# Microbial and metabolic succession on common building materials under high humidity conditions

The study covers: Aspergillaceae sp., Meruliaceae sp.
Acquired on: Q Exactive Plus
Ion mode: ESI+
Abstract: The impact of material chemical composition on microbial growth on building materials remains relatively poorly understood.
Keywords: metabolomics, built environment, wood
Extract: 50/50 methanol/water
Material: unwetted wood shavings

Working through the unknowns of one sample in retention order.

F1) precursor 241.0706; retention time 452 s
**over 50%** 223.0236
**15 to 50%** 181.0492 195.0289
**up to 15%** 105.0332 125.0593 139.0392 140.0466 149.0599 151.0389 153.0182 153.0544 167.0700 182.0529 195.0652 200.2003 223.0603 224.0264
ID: C11H13O6+; most likely C11H12O6 as [M+H]+. No structure assigned. Much of the strong signal is not assigned to this ion.

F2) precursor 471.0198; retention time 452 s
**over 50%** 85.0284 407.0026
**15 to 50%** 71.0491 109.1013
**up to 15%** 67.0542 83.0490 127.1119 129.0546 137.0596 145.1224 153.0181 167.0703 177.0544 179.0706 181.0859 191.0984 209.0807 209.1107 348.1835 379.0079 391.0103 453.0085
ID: Best ion formula, uncertain: C21H11O13+. This scan alone may not settle the call.

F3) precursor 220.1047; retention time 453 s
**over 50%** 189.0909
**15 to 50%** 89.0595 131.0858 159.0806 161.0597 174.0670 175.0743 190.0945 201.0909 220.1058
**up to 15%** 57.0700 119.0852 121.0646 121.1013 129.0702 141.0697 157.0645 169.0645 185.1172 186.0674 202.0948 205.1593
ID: Composition C13H15O3+; not identified further. The selected precursor is its M+1 isotope peak.
